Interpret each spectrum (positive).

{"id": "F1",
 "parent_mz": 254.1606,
 "peakList": {"195.1128": [1.00, "C10H15N2O2+ (CH5N3 lost)"],"167.1175": [0.31, "C9H15N2O+ (C2H5N3O lost)"],"125.0706": [0.19, "C6H9N2O+ (C5H11N3O lost)"],"254.1602": [0.10, "precursor"],"196.1157": 0.09,"98.0599": [0.07, "C5H8NO+ (C6H12N4O lost)"],"110.0706": [0.06, "C5H8N3+ (C6H12N2O2 lost)"],"194.1273": [0.04, "C10H16N3O+ (CH4N2O lost)"],"168.1200": 0.04,"154.0735": 0.03,"70.0666": 0.03,"122.0964": 0.03,"84.0826": 0.02,"129.1039": 0.02}}
Annotation: [M+H]+ of C11H19N5O2; a weak lead is Verpacamide A, NC(N)=NCCCC1NC(=O)C2CCCN2C1=O or something close to it. RT 27 s.
Ranked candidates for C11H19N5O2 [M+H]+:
  Verpacamide A, NC(N)=NCCCC1NC(=O)C2CCCN2C1=O, p=68%
  not listed, p=32%

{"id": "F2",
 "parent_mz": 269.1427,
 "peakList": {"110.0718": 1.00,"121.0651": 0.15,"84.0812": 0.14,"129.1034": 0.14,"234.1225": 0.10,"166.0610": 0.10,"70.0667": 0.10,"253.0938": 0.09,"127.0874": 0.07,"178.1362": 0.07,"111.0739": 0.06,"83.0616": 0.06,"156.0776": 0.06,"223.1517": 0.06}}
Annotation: By mass alone: 127.0874 C6H11N2O+, 121.0651 C8H9O+, 84.0812 C5H10N+. No formula scored well. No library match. RT 27 s.

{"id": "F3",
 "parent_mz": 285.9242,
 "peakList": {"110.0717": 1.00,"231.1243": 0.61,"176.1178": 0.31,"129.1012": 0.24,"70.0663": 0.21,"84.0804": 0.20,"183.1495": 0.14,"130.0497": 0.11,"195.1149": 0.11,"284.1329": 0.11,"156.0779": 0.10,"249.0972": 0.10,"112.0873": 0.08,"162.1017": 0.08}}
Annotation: By mass alone: 84.0804 C5H10N+. Commonly read as 84.0804 (lysine or pipecolate immonium), though other structures fit. No formula scored well. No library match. RT 28 s.

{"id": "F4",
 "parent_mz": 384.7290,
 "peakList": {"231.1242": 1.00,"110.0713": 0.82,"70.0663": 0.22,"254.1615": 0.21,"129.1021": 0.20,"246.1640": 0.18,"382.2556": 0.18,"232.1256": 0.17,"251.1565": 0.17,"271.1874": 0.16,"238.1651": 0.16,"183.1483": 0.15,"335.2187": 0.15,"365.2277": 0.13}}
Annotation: No formula scored well. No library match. RT 29 s.

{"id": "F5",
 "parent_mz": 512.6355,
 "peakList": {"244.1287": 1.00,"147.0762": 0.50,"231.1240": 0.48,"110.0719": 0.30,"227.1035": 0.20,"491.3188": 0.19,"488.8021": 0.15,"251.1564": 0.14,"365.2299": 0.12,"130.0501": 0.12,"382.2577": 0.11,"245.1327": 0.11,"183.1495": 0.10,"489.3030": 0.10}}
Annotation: By mass alone: 147.0762 C5H11N2O3+, 130.0501 C5H8NO3+. No formula scored well. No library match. RT 29 s.

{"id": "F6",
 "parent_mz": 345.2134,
 "peakList": {"133.0605": [1.00, "C4H9N2O3+"],"185.1647": [0.91, "C10H21N2O+ (C5H8N2O4 lost)"],"86.0968": [0.79, "C5H12N+"],"72.0821": 0.31,"229.1183": [0.27, "C10H17N2O4+ (C5H12N2O lost)"],"246.1441": [0.26, "C10H20N3O4+ (C5H9NO lost)"],"213.1594": [0.14, "C11H21N2O2+ (C4H8N2O3 lost)"],"186.1683": 0.09,"87.1007": 0.04,"116.0341": [0.04, "C4H6NO3+"],"134.0614": 0.04,"87.0564": 0.04,"230.1203": 0.02,"247.1491": 0.02}}
Annotation: Likely formula C15H28N4O5 ([M+H]+, ion C15H29N4O5+). RT 32 s.
Ranked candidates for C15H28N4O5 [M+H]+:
  Val-Leu-Asn, CC(C)CC(NC(=O)C(N)C(C)C)C(=O)NC(CC(N)=O)C(=O)O, p=21%
  Val-Ile-Asn, CCC(C)C(NC(=O)C(N)C(C)C)C(=O)NC(CC(N)=O)C(=O)O, p=8%
  not listed, p=71%

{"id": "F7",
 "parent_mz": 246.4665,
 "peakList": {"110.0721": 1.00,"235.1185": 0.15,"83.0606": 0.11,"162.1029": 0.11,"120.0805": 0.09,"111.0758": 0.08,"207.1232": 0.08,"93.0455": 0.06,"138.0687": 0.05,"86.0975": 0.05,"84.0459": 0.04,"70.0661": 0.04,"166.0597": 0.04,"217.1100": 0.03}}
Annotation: No formula scored well. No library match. RT 39 s.

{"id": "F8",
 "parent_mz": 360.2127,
 "peakList": {"185.1653": [1.00, "C10H21N2O+ (C6H9NO5 lost)"],"86.0975": 0.94,"148.0595": [0.67, "C5H10NO4+"],"247.1282": [0.50, "C10H19N2O5+ (C6H11NO lost)"],"213.1568": 0.22,"130.0475": 0.19,"72.0812": [0.19, "C4H10N+"],"244.1266": 0.12,"147.0792": 0.12,"186.1675": 0.11,"245.1303": 0.10,"70.0635": 0.07,"84.0432": [0.07, "C4H6NO+"],"261.1441": [0.06, "C11H21N2O5+ (C5H9NO lost)"]}}
Annotation: [M+H]+ of C16H29N3O6; a weak lead is Ile-Val-Glu, CCC(C)C(N)C(=O)NC(C(=O)NC(CCC(=O)O)C(=O)O)C(C)C or something close to it. RT 42 s.
Ranked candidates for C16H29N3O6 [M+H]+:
  Leu-Val-Glu, CC(C)CC(N)C(=O)NC(C(=O)NC(CCC(=O)O)C(=O)O)C(C)C, p=18%
  Ile-Val-Glu, CCC(C)C(N)C(=O)NC(C(=O)NC(CCC(=O)O)C(=O)O)C(C)C, p=9%
  Val-Leu-Glu, CC(C)CC(NC(=O)C(N)C(C)C)C(=O)NC(CCC(=O)O)C(=O)O, p=4%
  not listed, p=69%

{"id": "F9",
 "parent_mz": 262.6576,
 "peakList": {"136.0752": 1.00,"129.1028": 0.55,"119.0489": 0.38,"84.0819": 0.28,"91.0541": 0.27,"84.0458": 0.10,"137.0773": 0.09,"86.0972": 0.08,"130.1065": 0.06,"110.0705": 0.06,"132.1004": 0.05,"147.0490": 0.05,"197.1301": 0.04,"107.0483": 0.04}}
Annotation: No formula scored well. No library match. RT 44 s.

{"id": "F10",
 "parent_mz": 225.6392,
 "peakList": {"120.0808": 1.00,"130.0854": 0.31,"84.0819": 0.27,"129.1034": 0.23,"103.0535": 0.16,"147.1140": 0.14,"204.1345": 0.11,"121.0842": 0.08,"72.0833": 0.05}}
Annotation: No formula scored well. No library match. RT 47 s.

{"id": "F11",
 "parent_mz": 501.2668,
 "peakList": {"187.1067": [1.00, "C8H15N2O3+"],"198.0872": [0.89, "C8H12N3O3+"],"188.1048": 0.40,"216.0994": 0.36,"143.0791": 0.20,"297.1584": [0.18, "C18H21N2O2+"],"171.0757": [0.14, "C7H11N2O3+"],"286.1747": 0.10,"199.0899": 0.10,"172.0743": 0.10,"212.1041": 0.09,"199.0674": 0.09,"153.0655": [0.08, "C7H9N2O2+"],"315.1674": 0.08}}
Annotation: Ion formula probably C21H37N6O8+. RT 50 s.

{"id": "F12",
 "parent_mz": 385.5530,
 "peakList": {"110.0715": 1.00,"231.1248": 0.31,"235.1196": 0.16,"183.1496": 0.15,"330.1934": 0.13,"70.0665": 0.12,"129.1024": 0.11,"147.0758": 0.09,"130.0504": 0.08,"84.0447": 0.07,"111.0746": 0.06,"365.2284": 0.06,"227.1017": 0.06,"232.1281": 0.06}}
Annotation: By mass alone: 147.0758 C5H11N2O3+, 130.0504 C5H8NO3+, 84.0447 C4H6NO+. No formula scored well. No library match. RT 51 s.

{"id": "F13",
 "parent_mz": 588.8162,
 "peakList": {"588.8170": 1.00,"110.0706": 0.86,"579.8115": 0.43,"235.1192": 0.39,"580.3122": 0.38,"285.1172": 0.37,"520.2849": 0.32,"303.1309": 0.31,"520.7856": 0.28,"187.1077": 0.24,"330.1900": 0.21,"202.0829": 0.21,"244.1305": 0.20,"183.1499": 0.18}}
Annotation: By mass alone: 110.0706 C5H8N3+. Commonly read as 110.0706 (histidine immonium), though other structures fit. No formula scored well. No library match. RT 54 s.

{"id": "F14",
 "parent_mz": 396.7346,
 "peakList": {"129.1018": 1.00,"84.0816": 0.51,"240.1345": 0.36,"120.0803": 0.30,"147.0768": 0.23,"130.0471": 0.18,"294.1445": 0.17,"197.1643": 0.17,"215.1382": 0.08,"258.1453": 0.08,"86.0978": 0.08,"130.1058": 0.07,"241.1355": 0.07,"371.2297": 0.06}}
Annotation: By mass alone: 120.0803 C8H10N+, 84.0816 C5H10N+. Commonly read as 120.0803 (phenylalanine immonium), 84.0816 (lysine or pipecolate immonium), though other structures fit. No formula scored well. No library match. RT 58 s.

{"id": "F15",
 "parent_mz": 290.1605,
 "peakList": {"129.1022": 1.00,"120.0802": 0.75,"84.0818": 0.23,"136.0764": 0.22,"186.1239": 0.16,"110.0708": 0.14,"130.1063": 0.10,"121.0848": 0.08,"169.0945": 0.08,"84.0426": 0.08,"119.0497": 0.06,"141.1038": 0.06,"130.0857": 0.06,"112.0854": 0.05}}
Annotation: By mass alone: 120.0802 C8H10N+, 110.0708 C5H8N3+, 84.0818 C5H10N+. Commonly read as 120.0802 (phenylalanine immonium), 84.0818 (lysine or pipecolate immonium), though other structures fit. No formula scored well. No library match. RT 60 s.

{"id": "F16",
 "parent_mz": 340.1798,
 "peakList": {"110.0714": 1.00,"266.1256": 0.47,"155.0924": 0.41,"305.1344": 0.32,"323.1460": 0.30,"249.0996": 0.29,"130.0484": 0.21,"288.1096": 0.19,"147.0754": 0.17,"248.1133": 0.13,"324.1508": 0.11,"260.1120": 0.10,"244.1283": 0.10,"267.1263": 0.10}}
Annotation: Likely metal adduct ion. RT 61 s.

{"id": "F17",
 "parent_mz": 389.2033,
 "peakList": {"129.0653": [1.00, "C5H9N2O2+"],"243.1333": [0.67, "C11H19N2O4+ (C5H10N2O3 lost)"],"212.1036": [0.66, "C9H14N3O3+ (C7H15NO4 lost)"],"132.1015": [0.52, "C6H14NO2+"],"84.0451": [0.49, "C4H6NO+"],"167.0812": [0.44, "C8H11N2O2+"],"197.1286": [0.42, "C10H17N2O2+ (C6H12N2O5 lost)"],"195.0763": [0.42, "C9H11N2O3+ (C7H18N2O4 lost)"],"240.0977": [0.37, "C10H14N3O4+ (C6H15NO3 lost)"],"102.0554": [0.36, "C4H8NO2+"],"242.1500": [0.31, "C11H20N3O3+ (C5H9NO4 lost)"],"147.0775": 0.24,"86.0966": [0.20, "C5H12N+"],"213.0884": [0.18, "C12H11N3O+•"]}}
Annotation: [M+H]+ of C16H28N4O7; a weak lead is Glu-Gln-Leu, CC(C)CC(NC(=O)C(CCC(N)=O)NC(=O)C(N)CCC(=O)O)C(=O)O or something close to it. RT 61 s.
Ranked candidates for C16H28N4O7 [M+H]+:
  Glu-Gln-Leu, CC(C)CC(NC(=O)C(CCC(N)=O)NC(=O)C(N)CCC(=O)O)C(=O)O, p=24%
  Glu-Gln-Ile, CCC(C)C(NC(=O)C(CCC(N)=O)NC(=O)C(N)CCC(=O)O)C(=O)O, p=6%
  Gln-Glu-Leu, CC(C)CC(NC(=O)C(CCC(=O)O)NC(=O)C(N)CCC(N)=O)C(=O)O, p=3%
  not listed, p=67%

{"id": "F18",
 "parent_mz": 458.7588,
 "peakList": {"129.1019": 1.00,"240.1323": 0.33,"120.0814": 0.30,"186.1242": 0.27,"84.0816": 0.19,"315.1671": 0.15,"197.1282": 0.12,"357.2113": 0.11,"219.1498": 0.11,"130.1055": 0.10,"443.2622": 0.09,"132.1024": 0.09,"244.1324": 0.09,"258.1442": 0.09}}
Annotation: By mass alone: 132.1024 C6H14NO2+, 120.0814 C8H10N+, 84.0816 C5H10N+. Commonly read as 120.0814 (phenylalanine immonium), 84.0816 (lysine or pipecolate immonium), though other structures fit. No formula scored well. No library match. RT 65 s.

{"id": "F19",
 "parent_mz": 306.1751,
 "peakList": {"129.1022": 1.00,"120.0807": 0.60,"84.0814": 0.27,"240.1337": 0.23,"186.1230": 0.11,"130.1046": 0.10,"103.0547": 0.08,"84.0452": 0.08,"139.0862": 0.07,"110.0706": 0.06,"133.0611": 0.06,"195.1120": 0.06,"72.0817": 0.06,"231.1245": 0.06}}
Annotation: By mass alone: 120.0807 C8H10N+, 110.0706 C5H8N3+, 103.0547 C8H7+, 84.0814 C5H10N+, 84.0452 C4H6NO+, 72.0817 C4H10N+. Commonly read as 120.0807 (phenylalanine immonium), 84.0814 (lysine or pipecolate immonium), though other structures fit. No formula scored well. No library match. RT 65 s.

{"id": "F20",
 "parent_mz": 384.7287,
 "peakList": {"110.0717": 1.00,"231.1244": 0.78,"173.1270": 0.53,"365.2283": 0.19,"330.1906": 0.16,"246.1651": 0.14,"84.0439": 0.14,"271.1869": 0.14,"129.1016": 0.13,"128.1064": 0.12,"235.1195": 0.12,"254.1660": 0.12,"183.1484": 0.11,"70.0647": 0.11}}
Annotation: By mass alone: 84.0439 C4H6NO+, 70.0647 C4H8N+. No formula scored well. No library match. RT 65 s.

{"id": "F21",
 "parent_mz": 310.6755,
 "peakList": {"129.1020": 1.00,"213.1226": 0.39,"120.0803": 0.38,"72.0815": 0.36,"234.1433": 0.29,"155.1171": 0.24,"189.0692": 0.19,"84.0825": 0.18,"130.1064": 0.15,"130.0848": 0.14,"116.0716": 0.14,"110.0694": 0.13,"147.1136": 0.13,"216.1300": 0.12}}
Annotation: By mass alone: 72.0815 C4H10N+. No formula scored well. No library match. RT 66 s.

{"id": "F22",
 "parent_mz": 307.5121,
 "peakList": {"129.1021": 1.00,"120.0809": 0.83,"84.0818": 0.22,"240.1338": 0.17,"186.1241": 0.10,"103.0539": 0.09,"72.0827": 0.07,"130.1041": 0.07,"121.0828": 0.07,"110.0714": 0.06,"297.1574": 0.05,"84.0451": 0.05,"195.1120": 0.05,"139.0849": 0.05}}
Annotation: By mass alone: 103.0539 C8H7+, 84.0818 C5H10N+, 84.0451 C4H6NO+. Commonly read as 84.0818 (lysine or pipecolate immonium), though other structures fit. No formula scored well. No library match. RT 66 s.

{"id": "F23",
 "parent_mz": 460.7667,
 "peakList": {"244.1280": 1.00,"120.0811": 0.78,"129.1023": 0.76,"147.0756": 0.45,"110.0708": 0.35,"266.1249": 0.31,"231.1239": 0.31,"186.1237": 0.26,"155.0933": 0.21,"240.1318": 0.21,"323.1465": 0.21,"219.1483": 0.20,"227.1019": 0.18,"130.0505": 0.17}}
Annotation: By mass alone: 147.0756 C5H11N2O3+, 130.0505 C5H8NO3+, 120.0811 C8H10N+, 110.0708 C5H8N3+. Commonly read as 120.0811 (phenylalanine immonium), 110.0708 (histidine immonium), though other structures fit. No formula scored well. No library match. RT 70 s.

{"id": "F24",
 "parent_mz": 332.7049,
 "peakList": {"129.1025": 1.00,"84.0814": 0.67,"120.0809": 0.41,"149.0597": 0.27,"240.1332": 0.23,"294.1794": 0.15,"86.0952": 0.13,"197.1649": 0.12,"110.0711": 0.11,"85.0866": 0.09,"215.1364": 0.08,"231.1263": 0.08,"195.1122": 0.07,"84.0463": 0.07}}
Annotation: By mass alone: 120.0809 C8H10N+, 84.0814 C5H10N+. Commonly read as 120.0809 (phenylalanine immonium), 84.0814 (lysine or pipecolate immonium), though other structures fit. No formula scored well. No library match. RT 71 s.

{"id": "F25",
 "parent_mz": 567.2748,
 "peakList": {"567.2740": [1.00, "precursor"],"468.2081": 0.27,"523.2495": 0.20,"419.1884": 0.13,"424.1747": 0.13,"524.2532": 0.09,"451.2333": [0.09, "C22H33N3O7+•"],"469.2102": 0.07,"380.1542": 0.07,"304.1647": 0.06,"305.1619": 0.06,"217.0839": 0.06,"479.2204": [0.06, "C19H32N6NaO7+ (C4H8O2 lost)"],"325.1490": 0.06}}
Annotation: Likely formula C23H40N6O9 ([M+Na]+, ion C23H40N6NaO9+). This scan alone may not settle the call. RT 74 s.
Ranked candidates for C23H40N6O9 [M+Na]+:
  CC(C)C(NC(=O)C1CCCN1C(=O)C(NC(=O)C(CCC(N)=O)NC(=O)C(N)C(C)O)C(C)O)C(=O)O (in silico), p=13%
  not listed, p=87%

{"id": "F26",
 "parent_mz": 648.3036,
 "peakList": {"449.2061": [1.00, "C18H33N4O7S+ (C8H13N3O3 lost)"],"200.1034": [0.33, "C8H14N3O3+"],"282.1444": 0.28,"450.2119": 0.28,"251.1059": 0.25,"199.1081": [0.25, "C9H15N2O3+"],"171.1128": [0.17, "C8H15N2O2+"],"300.1570": 0.12,"431.1974": 0.11,"413.1876": 0.11,"451.2137": 0.08,"181.0957": 0.08,"352.1498": 0.07,"316.1332": 0.07}}
Annotation: Likely formula C26H45N7O10S ([M+H]+, ion C26H46N7O10S+). RT 80 s.
Ranked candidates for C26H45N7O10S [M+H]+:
  CSCCC(NC(=O)C(NC(=O)C(NC(=O)C1CCCN1C(=O)C(CCC(N)=O)NC(=O)C(C)N)C(C)O)C(C)O)C(=O)O (in silico), p=12%
  not listed, p=88%

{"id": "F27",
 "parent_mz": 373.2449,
 "peakList": {"147.0760": [1.00, "C5H11N2O3+"],"130.0499": [0.85, "C5H8NO3+"],"86.0970": [0.76, "C5H12N+"],"260.1611": [0.34, "C11H22N3O4+ (C6H11NO lost)"],"199.1805": [0.33, "C11H23N2O+ (C6H10N2O4 lost)"],"84.0447": [0.10, "C4H6NO+"],"227.1745": [0.07, "C12H23N2O2+ (C5H10N2O3 lost)"],"148.0790": 0.06,"131.0571": 0.05,"243.1314": 0.04,"200.1857": 0.04}}
Annotation: [M+H]+ of C17H32N4O5; a weak lead is Ile-Ile-Gln, CCC(C)C(N)C(=O)NC(C(=O)NC(CCC(N)=O)C(=O)O)C(C)CC or something close to it. RT 82 s.
Ranked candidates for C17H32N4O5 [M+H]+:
  Leu-Leu-Gln, CC(C)CC(N)C(=O)NC(CC(C)C)C(=O)NC(CCC(N)=O)C(=O)O, p=12%
  Ile-Ile-Gln, CCC(C)C(N)C(=O)NC(C(=O)NC(CCC(N)=O)C(=O)O)C(C)CC, p=9%
  Leu-Ile-Gln, CCC(C)C(NC(=O)C(N)CC(C)C)C(=O)NC(CCC(N)=O)C(=O)O, p=8%
  Ile-Leu-Gln, CCC(C)C(N)C(=O)NC(CC(C)C)C(=O)NC(CCC(N)=O)C(=O)O, p=7%
  not listed, p=64%

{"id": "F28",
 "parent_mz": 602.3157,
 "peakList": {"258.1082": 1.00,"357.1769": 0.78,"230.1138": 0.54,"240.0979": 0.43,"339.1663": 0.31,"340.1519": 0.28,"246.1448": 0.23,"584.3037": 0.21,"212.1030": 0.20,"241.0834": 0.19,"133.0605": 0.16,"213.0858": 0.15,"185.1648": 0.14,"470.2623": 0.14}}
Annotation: Losses from the precursor: H2O to 584.3037. No formula scored well. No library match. RT 87 s.

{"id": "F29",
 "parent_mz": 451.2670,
 "peakList": {"451.2662": [1.00, "precursor"],"338.1820": [0.41, "C15H24N5O4+ (C6H11NO lost)"],"275.1508": [0.36, "C14H19N4O2+ (C7H16N2O3 lost)"],"434.2380": [0.24, "C21H32N5O5+ (NH3 lost)"],"321.1539": [0.24, "C15H21N4O4+ (C6H14N2O lost)"],"136.0753": [0.18, "C8H10NO+"],"112.0871": [0.15, "C5H10N3+"],"233.1281": [0.12, "C13H17N2O2+"],"157.1094": 0.11,"339.1865": 0.11,"276.1511": 0.08,"320.1721": [0.08, "C15H22N5O3+ (C6H13NO2 lost)"],"292.1768": [0.07, "C14H22N5O2+ (C7H13NO3 lost)"],"295.1636": 0.06}}
Annotation: [M+H]+ of C21H34N6O5; a weak lead is Arg-Tyr-Ile, CCC(C)C(NC(=O)C(Cc1ccc(O)cc1)NC(=O)C(N)CCCN=C(N)N)C(=O)O or something close to it. RT 90 s.

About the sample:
Source given for the study: food metagenome
MS platform: maXis
Sample: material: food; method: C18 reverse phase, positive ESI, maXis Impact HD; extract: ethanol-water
Dataset: GFOP - Food - Plate1-26;28
Tags: Food, Global FoodOmics, GFOP, Beverage
MassIVE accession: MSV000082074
